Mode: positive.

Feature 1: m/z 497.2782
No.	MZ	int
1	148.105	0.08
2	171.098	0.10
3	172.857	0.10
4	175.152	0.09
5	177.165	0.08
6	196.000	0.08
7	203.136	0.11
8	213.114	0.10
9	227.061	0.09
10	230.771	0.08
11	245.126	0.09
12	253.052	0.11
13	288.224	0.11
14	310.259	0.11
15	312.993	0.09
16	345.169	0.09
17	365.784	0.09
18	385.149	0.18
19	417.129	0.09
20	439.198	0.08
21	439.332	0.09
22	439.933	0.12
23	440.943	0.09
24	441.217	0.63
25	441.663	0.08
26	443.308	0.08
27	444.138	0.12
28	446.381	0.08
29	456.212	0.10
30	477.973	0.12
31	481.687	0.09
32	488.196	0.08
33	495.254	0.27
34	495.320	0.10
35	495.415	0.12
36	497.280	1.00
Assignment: Neutral losses: C4H8 to 441.217. Best ion formula, uncertain: C28H43NaO4P+. This ion alone may not settle the call. Retention time: 7.6 min.

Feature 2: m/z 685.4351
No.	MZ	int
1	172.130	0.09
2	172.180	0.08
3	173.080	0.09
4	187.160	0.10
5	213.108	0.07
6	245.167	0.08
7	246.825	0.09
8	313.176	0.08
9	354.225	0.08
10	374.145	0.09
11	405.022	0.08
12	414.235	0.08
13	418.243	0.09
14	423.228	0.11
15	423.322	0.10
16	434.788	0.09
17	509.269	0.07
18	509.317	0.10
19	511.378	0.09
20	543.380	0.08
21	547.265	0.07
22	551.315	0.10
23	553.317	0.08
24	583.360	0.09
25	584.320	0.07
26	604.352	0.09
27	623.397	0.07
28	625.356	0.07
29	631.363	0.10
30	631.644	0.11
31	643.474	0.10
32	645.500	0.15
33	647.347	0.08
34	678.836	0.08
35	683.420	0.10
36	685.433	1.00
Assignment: Best ion formula, uncertain: C42H63NaO4P+. This ion alone may not settle the call. Retention time: 8.0 min.

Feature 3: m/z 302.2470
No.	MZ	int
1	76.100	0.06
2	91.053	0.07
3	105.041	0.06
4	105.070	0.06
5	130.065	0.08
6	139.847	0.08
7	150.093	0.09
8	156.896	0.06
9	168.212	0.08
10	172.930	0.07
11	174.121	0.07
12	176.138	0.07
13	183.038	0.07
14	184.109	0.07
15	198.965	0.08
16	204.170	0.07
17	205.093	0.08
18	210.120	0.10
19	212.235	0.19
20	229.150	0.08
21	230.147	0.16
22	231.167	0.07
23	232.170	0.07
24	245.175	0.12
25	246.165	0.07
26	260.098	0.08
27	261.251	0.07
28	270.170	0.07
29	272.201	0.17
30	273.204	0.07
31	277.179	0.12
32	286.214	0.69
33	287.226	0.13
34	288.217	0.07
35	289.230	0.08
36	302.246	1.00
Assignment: Assigned ions: 286.214 C19H28NO+, 272.201 C18H26NO+, 150.093 C9H12NO+. Best ion formula, uncertain: C20H32NO+. Retention time: 7.6 min.

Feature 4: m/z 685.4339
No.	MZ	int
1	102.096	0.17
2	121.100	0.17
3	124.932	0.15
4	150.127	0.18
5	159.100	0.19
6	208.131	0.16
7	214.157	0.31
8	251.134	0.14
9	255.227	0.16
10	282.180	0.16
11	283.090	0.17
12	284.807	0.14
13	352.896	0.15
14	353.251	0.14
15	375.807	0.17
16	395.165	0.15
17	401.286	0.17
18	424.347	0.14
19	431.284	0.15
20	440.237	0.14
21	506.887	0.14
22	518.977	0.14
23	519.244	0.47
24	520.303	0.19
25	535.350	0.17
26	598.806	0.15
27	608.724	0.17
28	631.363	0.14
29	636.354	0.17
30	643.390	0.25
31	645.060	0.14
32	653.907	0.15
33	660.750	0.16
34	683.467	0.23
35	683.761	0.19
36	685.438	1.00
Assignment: Best ion formula, uncertain: C42H63NaO4P+. This ion alone may not settle the call. Some main peaks are unassigned, so the spectrum may be mixed. Retention time: 7.7 min.

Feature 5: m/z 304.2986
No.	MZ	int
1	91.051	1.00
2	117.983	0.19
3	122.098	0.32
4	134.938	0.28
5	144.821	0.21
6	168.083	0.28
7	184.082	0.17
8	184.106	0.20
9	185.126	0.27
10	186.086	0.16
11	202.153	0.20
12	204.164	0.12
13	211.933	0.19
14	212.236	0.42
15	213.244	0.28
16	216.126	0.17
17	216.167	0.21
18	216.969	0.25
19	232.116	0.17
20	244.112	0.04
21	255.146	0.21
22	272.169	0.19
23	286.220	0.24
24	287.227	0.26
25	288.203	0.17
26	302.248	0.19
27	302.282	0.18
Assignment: Best ion formula, uncertain: C21H38N+. Some main peaks are unassigned, so the spectrum may be mixed. Retention time: 8.0 min.

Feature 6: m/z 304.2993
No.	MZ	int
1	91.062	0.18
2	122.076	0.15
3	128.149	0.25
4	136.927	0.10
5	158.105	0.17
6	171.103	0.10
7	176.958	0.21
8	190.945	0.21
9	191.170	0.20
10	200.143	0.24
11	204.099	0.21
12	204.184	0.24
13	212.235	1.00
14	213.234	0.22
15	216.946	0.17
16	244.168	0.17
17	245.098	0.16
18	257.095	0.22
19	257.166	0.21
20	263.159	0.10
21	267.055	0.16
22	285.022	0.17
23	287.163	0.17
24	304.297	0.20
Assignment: Tentatively Benzododecinium, CCCCCCCCCCCC[N+](C)(C)Cc1ccccc1 or a related isomer (C21H38N, [M]+). Some main peaks are unassigned, so the spectrum may be mixed. Retention time: 8.0 min.

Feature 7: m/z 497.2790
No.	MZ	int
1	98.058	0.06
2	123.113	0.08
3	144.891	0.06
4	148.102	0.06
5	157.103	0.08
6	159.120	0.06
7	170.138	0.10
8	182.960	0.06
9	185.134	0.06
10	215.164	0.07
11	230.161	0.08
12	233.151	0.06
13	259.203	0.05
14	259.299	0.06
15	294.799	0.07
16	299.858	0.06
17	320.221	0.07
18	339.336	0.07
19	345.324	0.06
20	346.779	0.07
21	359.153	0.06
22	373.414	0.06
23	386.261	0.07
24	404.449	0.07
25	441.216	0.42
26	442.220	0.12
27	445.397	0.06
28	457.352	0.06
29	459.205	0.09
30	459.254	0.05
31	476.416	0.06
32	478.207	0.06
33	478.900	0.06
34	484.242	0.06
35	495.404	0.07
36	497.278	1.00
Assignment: Neutral losses: C4H8 to 441.216. Best ion formula, uncertain: C28H43NaO4P+. This ion alone may not settle the call. Retention time: 7.6 min.

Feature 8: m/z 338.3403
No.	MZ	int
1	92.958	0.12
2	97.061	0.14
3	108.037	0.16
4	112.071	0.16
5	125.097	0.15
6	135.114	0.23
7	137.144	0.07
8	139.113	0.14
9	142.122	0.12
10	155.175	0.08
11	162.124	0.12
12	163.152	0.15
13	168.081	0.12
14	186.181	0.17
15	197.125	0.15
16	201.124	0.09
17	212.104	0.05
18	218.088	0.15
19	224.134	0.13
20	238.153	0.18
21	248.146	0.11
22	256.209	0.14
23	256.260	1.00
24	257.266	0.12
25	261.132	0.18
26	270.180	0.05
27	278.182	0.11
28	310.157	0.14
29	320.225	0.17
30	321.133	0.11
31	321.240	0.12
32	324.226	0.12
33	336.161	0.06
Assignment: Best ion formula, uncertain: C22H44NO+. This scan alone may not settle the call. Some main peaks are unassigned, so the spectrum may be mixed. Retention time: 8.0 min.

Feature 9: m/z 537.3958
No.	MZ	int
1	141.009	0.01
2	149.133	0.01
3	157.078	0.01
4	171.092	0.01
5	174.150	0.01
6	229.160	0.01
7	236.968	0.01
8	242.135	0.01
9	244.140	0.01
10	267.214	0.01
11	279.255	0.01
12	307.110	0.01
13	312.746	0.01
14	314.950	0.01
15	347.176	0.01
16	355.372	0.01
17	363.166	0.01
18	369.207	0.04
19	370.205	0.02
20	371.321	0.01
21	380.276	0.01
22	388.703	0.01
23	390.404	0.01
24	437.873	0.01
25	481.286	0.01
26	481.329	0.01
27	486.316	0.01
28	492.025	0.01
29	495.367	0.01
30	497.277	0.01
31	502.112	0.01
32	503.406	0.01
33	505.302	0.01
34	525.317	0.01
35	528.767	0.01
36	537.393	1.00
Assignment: Neutral losses: H2S to 503.406, C4H8 to 481.329. Best ion formula, uncertain: C30H58NaO4S+. This ion alone may not settle the call. Retention time: 7.9 min.

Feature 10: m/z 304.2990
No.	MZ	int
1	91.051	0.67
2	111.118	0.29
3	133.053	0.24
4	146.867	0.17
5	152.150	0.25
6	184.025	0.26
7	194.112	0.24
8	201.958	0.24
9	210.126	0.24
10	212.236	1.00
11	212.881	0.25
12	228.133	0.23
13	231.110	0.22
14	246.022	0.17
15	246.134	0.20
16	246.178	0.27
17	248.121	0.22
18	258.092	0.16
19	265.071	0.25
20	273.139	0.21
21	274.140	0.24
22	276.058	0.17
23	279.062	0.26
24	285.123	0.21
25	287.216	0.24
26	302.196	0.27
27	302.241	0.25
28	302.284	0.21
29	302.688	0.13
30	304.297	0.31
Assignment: Assigned ions: 212.236 C14H30N+, 111.118 C8H15+. Tentatively Benzododecinium, CCCCCCCCCCCC[N+](C)(C)Cc1ccccc1 or a related isomer (C21H38N, [M]+). Some main peaks are unassigned, so the spectrum may be mixed. Retention time: 7.7 min.

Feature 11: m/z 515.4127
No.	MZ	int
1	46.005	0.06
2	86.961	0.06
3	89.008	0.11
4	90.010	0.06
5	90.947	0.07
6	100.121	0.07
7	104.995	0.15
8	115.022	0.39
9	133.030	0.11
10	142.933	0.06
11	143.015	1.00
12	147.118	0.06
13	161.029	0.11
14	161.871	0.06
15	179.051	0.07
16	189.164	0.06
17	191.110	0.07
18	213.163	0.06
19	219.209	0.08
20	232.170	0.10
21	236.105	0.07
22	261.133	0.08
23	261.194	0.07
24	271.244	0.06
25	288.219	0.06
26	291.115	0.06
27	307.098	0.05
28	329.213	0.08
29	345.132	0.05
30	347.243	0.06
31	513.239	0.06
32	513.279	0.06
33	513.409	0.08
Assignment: Peaks explained: 329.213 C18H33O3S+, 219.209 C16H27+, 179.051 C10H11OS+, 143.015 C6H7O2S+, 133.030 C5H9O2S+, 115.022 C5H7OS+. Best ion formula, uncertain: C30H59O4S+. Retention time: 7.9 min.

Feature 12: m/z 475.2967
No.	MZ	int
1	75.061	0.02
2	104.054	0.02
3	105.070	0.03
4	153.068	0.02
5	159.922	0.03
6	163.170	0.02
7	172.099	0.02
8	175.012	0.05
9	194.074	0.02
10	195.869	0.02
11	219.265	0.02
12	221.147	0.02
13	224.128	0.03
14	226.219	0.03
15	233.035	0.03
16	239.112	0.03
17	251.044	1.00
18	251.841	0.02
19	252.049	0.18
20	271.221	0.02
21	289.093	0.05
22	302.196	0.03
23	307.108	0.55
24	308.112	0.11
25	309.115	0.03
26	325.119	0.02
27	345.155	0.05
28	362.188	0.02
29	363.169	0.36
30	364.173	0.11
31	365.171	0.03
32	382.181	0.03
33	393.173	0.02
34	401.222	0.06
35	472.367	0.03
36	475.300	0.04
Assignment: Tentatively bis(2,4-ditert-butylphenyl) hydrogen phosphate, CC(C)(C)c1ccc(OP(=O)(O)Oc2ccc(C(C)(C)C)cc2C(C)(C)C)c(C(C)(C)C)c1 (C28H43O4P, [M+H]+). This scan alone may not settle the call. Retention time: 7.6 min.
Candidates for C28H43O4P [M+H]+, with the chance of each: 0.56 bis(2,4-ditert-butylphenyl) hydrogen phosphate, CC(C)(C)c1ccc(OP(=O)(O)Oc2ccc(C(C)(C)C)cc2C(C)(C)C)c(C(C)(C)C)c1 | 0.44 other

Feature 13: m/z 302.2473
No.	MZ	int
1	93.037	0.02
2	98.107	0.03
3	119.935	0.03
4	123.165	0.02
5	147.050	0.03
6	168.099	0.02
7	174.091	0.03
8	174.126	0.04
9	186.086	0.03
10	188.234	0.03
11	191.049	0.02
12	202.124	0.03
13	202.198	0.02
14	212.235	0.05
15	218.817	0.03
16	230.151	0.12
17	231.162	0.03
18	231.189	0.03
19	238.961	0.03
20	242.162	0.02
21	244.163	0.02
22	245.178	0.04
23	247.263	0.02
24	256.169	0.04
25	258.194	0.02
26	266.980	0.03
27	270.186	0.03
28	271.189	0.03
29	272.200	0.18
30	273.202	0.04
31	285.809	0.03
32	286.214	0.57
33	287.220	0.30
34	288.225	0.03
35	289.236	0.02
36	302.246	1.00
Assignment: Peaks explained: 286.214 C19H28NO+, 272.200 C18H26NO+, 230.151 C15H20NO+, 174.126 C12H16N+. Best ion formula, uncertain: C20H32NO+. Retention time: 7.6 min.

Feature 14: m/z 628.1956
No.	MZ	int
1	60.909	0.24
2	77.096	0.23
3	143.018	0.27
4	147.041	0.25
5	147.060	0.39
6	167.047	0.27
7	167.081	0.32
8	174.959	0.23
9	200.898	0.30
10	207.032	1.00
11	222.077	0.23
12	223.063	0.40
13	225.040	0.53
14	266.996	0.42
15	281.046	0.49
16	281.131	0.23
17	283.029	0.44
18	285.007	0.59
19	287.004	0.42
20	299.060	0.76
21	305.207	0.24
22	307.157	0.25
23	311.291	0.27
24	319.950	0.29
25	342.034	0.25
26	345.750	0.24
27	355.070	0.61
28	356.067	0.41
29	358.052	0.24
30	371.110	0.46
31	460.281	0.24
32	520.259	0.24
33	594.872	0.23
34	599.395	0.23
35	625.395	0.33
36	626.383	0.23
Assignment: Likely siloxane background ion. This scan alone may not settle the call. Retention time: 7.8 min.

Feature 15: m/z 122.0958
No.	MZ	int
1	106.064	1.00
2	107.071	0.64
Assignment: Tentatively N,N-Dimethylaniline, CN(C)c1ccccc1 (C8H11N, [M+H]+). Class: Pyridines and derivatives. Retention time: 8.0 min.
Candidates for C8H11N [M+H]+, with the chance of each: 0.58 N,N-Dimethylaniline, CN(C)c1ccccc1 | 0.05 2,4,6-Trimethylpyridine, Cc1cc(C)nc(C)c1 | 0.37 other

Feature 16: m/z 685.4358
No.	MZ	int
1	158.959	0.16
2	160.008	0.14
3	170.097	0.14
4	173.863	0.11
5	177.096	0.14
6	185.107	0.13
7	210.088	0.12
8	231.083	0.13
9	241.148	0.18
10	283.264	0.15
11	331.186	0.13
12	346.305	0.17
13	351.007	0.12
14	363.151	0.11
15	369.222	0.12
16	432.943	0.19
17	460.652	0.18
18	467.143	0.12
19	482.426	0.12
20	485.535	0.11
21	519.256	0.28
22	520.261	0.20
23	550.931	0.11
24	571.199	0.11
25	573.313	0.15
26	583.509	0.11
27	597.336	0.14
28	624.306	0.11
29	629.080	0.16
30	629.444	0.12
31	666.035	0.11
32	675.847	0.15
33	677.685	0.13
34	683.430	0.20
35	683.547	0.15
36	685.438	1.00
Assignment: Best ion formula, uncertain: C42H63NaO4P+. This ion alone may not settle the call. Retention time: 7.7 min.

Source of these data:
MS platform: maXis
Study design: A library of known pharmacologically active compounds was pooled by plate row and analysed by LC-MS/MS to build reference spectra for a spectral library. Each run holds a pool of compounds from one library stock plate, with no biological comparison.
Run type: standard
Extract: methanol
Dose: 10 µM
Title: NIH Pharmacologically Active Library
